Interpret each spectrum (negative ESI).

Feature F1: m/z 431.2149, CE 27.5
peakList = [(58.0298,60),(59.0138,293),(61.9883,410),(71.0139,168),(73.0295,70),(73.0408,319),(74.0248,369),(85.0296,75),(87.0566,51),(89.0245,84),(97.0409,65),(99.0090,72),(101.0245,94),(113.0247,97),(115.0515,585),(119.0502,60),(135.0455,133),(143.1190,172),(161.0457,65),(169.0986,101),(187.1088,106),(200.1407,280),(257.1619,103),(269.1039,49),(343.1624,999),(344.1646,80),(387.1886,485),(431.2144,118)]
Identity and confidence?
Candidate ion formulas, none certain: C18H31N4O8- (score 0.55, explains 97%). Under C18H31N4O8-: fragments: 387.1886 C16H27N4O7-, 343.1624 C14H23N4O6-, 269.1039 C13H17O6-, 257.1619 C11H21N4O3-, 200.1407 C9H18N3O2-, 187.1088 C8H15N2O3-, 169.0986 C8H13N2O2-, 161.0457 C6H9O5-, 143.1190 C7H15N2O-, 135.0455 C8H7O2-, 119.0502 C8H7O-, 115.0515 C4H7N2O2-, 113.0247 C5H5O3-, 101.0245 C4H5O3-, 99.0090 C4H3O3-, 97.0409 C4H5N2O-, 89.0245 C3H5O3-, 87.0566 C3H7N2O-, 85.0296 C4H5O2-, 74.0248 C2H4NO2-, 73.0408 C2H5N2O-, 73.0295 C3H5O2-, 71.0139 C3H3O2-, 59.0138 C2H3O2-, 58.0298 C2H4NO-.

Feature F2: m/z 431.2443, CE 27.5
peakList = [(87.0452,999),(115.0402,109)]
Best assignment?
Likely formula C25H36O6 ([M-H]-, ion C25H35O6-).
Candidates for C25H36O6 [M-H]-, with the chance of each: hydrocortisone butyrate, CCCC(=O)OC1(C(=O)CO)CCC2C3CCC4=CC(=O)CCC4(C)C3C(O)CC21C (0.20); COC(=O)C1=CC(OC(=O)C(C)C)C2C(C)(C)CCCC2(C)C1CCC1=CCOC1=O (in silico) (0.03); not listed (0.77)
Assigned peaks: 87.0452 C4H7O2-; 115.0402 C5H7O3-

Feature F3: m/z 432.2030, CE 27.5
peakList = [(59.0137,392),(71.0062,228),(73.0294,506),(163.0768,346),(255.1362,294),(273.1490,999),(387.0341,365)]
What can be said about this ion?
Tentative composition C23H30NO7-.
Assigned peaks: 59.0137 C2H3O2-; 73.0294 C3H5O2-; 163.0768 C10H11O2-; 273.1490 C17H21O3-

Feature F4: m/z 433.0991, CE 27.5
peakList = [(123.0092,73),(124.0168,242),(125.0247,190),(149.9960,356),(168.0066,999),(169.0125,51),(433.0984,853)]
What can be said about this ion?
Tentative composition C17H21O13-.
Assigned peaks: 124.0168 C6H4O3-•; 125.0247 C6H5O3-; 168.0066 C7H4O5-•; 433.0984 C17H21O13- precursor

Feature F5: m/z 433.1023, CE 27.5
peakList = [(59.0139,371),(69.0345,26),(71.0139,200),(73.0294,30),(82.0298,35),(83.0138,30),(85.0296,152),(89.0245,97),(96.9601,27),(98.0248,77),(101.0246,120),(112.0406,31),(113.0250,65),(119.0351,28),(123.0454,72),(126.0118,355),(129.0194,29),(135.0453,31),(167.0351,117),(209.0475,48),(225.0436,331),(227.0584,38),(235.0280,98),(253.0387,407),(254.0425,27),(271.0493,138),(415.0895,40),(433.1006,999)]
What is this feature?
Precursor loses C6H10O5 to 271.0493, C6H12O6 to 253.0387. Candidate ion formulas, none certain: C17H22ClN2O9- (score 0.51, explains 94%). Under C17H22ClN2O9-: peaks explained: 271.0493 C11H12ClN2O4-, 253.0387 C11H10ClN2O3-, 235.0280 C11H8ClN2O2-, 225.0436 C10H10ClN2O2-, 167.0351 C8H7O4-, 135.0453 C8H7O2-, 129.0194 C5H5O4-, 126.0118 C6H5ClN-, 123.0454 C7H7O2-, 119.0351 C4H7O4-, 113.0250 C5H5O3-, 112.0406 C5H6NO2-, 101.0246 C4H5O3-, 98.0248 C4H4NO2-, 89.0245 C3H5O3-, 85.0296 C4H5O2-, 83.0138 C4H3O2-, 82.0298 C4H4NO-, 73.0294 C3H5O2-, 71.0139 C3H3O2-, 69.0345 C4H5O-, 59.0139 C2H3O2-.

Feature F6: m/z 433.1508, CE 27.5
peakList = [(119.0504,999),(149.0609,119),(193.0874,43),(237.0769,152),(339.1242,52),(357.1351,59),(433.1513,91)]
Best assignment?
Likely formula C22H26O9 ([M-H]-, ion C22H25O9-).
Assigned peaks: 119.0504 C8H7O-; 149.0609 C9H9O2-; 193.0874 C11H13O3-; 237.0769 C12H13O5-; 339.1242 C20H19O5-; 357.1351 C20H21O6-; 433.1513 C22H25O9- precursor

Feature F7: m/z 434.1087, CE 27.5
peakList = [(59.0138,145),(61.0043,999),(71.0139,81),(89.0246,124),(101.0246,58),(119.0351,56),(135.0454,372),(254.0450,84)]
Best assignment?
Fragments with one fitting formula: 119.0351 C4H7O4-, 101.0246 C4H5O3-, 89.0246 C3H5O3-, 71.0139 C3H3O2-, 59.0138 C2H3O2-.

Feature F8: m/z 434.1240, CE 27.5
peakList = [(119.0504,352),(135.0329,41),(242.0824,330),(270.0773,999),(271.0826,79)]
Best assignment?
Candidate ion formulas, none certain: C24H20NO7- (score 0.75, explains 93%). Top candidate: [M-H]- of C24H21NO7. Under C24H20NO7-: assigned ions: 270.0773 C15H12NO4-, 242.0824 C14H12NO3-, 119.0504 C8H7O-.

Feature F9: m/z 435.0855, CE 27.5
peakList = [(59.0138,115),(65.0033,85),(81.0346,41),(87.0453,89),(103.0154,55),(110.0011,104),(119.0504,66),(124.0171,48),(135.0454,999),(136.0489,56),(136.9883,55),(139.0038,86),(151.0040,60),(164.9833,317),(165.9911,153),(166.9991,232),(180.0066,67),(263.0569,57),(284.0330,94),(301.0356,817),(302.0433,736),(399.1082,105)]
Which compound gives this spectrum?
Tentative composition C21H20ClO8-.
Assigned peaks: 59.0138 C2H3O2-; 65.0033 C4HO-; 81.0346 C5H5O-; 87.0453 C4H7O2-; 119.0504 C8H7O-; 135.0454 C8H7O2-; 263.0569 C13H11O6-; 301.0356 C15H9O7-; 302.0433 C15H10O7-•; 399.1082 C21H19O8-

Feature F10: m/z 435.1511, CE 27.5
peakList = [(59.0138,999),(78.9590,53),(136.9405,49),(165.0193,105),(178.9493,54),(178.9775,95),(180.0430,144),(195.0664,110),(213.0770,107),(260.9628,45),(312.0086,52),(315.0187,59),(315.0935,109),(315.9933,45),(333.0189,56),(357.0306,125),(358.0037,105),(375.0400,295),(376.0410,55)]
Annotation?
Tentative composition C18H27O12-.
Assigned peaks: 59.0138 C2H3O2-; 165.0193 C8H5O4-; 180.0430 C9H8O4-•; 195.0664 C10H11O4-; 213.0770 C10H13O5-; 315.0935 C10H19O11-

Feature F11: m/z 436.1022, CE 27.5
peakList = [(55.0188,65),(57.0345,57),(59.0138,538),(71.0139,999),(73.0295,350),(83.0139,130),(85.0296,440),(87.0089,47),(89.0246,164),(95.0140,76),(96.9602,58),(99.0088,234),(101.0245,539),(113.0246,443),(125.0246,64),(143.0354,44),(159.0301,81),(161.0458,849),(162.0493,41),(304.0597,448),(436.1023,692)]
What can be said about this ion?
Precursor loses C5H8O4 to 304.0597. Fragments with one fitting formula: 161.0458 C6H9O5-, 159.0301 C6H7O5-, 125.0246 C6H5O3-, 113.0246 C5H5O3-, 101.0245 C4H5O3-, 99.0088 C4H3O3-, 95.0140 C5H3O2-, 89.0246 C3H5O3-, 85.0296 C4H5O2-, 83.0139 C4H3O2-, 73.0295 C3H5O2-, 71.0139 C3H3O2-, 59.0138 C2H3O2-, 57.0345 C3H5O-, 55.0188 C3H3O-. Candidate ion formulas, none certain: C15H22N3O10S- (score 0.10, explains 98%).

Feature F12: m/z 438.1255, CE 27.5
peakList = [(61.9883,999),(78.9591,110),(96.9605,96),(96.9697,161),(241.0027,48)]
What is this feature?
Candidate ion formulas, none certain: C20H25ClN3O4S- (score 0.43, explains 82%).

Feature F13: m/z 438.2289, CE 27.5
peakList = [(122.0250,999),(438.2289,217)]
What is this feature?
Likely formula C26H33NO5 ([M-H]-, ion C26H32NO5-).
Candidates for C26H33NO5 [M-H]-, with the chance of each: Scutebarbatine Z, CC1=CCCC2C(C)(CCC3=CC(=O)OC3)C(C)C(O)C(OC(=O)c3cccnc3)C12C (0.18); C=C1CCC2C(C=C(C)C(=O)C3(O)CC(C)C(O)C3C1OC(=O)c1cccnc1)C2(C)C (0.04); not listed (0.78)
Assigned peaks: 122.0250 C6H4NO2-; 438.2289 C26H32NO5- precursor

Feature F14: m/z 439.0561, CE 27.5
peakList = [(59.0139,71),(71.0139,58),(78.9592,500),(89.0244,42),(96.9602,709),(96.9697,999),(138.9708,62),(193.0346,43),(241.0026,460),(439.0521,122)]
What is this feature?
Fragments with one fitting formula: 71.0139 C3H3O2-, 59.0139 C2H3O2-. Candidate ion formulas, none certain: C19H20ClN2O4S2- (score 0.14, explains 92%).

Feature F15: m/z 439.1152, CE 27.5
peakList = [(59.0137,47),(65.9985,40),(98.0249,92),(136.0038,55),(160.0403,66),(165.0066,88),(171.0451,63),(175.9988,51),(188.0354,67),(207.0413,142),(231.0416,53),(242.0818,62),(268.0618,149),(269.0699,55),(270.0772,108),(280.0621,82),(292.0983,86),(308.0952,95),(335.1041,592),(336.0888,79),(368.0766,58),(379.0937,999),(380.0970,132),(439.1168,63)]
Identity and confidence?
Precursor loses C2H4O2 to 379.0937. Candidate ion formulas, none certain: C22H19N2O8- (score 0.60, explains 91%). Top candidate: [M-H]- of C22H20N2O8. Under C22H19N2O8-: fragments: 379.0937 C20H15N2O6-, 336.0888 C19H14NO5-, 335.1041 C19H15N2O4-, 292.0983 C18H14NO3-, 280.0621 C16H10NO4-, 270.0772 C15H12NO4-, 268.0618 C15H10NO4-, 242.0818 C14H12NO3-, 231.0416 C11H7N2O4-, 207.0413 C9H7N2O4-, 188.0354 C10H6NO3-, 171.0451 C11H7O2-, 160.0403 C9H6NO2-, 98.0249 C4H4NO2-, 65.9985 C3NO-, 59.0137 C2H3O2-.

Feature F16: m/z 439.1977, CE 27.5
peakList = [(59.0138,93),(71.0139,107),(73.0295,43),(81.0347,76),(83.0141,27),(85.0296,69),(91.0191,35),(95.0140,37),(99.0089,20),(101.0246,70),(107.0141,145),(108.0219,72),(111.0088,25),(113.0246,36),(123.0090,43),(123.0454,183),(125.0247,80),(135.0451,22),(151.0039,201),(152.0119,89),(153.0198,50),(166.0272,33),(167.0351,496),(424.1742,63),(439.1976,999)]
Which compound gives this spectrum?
Likely formula C22H32O9 ([M-H]-, ion C22H31O9-).
Assigned peaks: 59.0138 C2H3O2-; 71.0139 C3H3O2-; 73.0295 C3H5O2-; 81.0347 C5H5O-; 83.0141 C4H3O2-; 85.0296 C4H5O2-; 95.0140 C5H3O2-; 99.0089 C4H3O3-; 101.0246 C4H5O3-; 108.0219 C6H4O2-•; 111.0088 C5H3O3-; 113.0246 C5H5O3-; 123.0454 C7H7O2-; 125.0247 C6H5O3-; 135.0451 C8H7O2-; 152.0119 C7H4O4-•; 153.0198 C7H5O4-; 167.0351 C8H7O4-; 424.1742 C21H28O9-•; 439.1976 C22H31O9- precursor

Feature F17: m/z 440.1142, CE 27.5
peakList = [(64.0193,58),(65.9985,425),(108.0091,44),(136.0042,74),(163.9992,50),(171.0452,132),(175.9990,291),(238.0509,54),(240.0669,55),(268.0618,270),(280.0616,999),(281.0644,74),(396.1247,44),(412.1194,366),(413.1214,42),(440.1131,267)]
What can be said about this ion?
Tentative composition C26H18NO6-.
Candidates for C26H19NO6 [M-H]-, with the chance of each: COC(=O)C1=C(C)NC2=C(C(=O)c3ccccc32)C1c1ccc(-c2ccc(C(=O)O)cc2)o1 (0.14); COc1ccc(C=CC(=O)OCC(=O)Nc2ccc3c(c2)C(=O)c2ccccc2C3=O)cc1 (0.08); COc1cccc(C=CC(=O)OCC(=O)Nc2ccc3c(c2)C(=O)c2ccccc2C3=O)c1 (0.04); not listed (0.74)
Assigned peaks: 64.0193 C4H2N-; 65.9985 C3NO-; 171.0452 C11H7O2-; 238.0509 C14H8NO3-; 240.0669 C14H10NO3-; 268.0618 C15H10NO4-; 280.0616 C16H10NO4-; 396.1247 C25H18NO4-; 412.1194 C25H18NO5-; 440.1131 C26H18NO6- precursor

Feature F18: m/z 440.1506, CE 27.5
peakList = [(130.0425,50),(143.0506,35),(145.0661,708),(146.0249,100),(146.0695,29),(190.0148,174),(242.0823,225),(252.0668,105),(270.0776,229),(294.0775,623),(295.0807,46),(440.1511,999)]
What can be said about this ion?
Tentative composition C27H22NO5-.
Candidates for C27H23NO5 [M-H]-, with the chance of each: C#CCOc1ccc(CC(NC(=O)OCC2c3ccccc3-c3ccccc32)C(=O)O)cc1 (0.29); C#CCOc1cccc(CC(NC(=O)OCC2c3ccccc3-c3ccccc32)C(=O)O)c1 (0.13); COc1ccc(C(=O)c2oc3ccc(NC(=O)C=Cc4ccccc4)cc3c2C)cc1OC (0.05); not listed (0.53)
Assigned peaks: 143.0506 C10H7O-; 145.0661 C10H9O-; 242.0823 C14H12NO3-; 252.0668 C15H10NO3-; 270.0776 C15H12NO4-; 294.0775 C17H12NO4-; 440.1511 C27H22NO5- precursor

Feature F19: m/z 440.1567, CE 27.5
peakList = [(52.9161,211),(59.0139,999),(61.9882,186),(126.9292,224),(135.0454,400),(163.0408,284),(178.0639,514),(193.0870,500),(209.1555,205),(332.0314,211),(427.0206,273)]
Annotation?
Candidate ion formulas, none certain: C20H26NO10- (score 0.89, explains 70%). Under C20H26NO10-: peaks explained: 209.1555 C13H21O2-, 193.0870 C11H13O3-, 163.0408 C9H7O3-, 135.0454 C8H7O2-, 59.0139 C2H3O2-.

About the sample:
Organism listed for the study: Scutellaria barbata
Acquired on: Q Exactive
Project: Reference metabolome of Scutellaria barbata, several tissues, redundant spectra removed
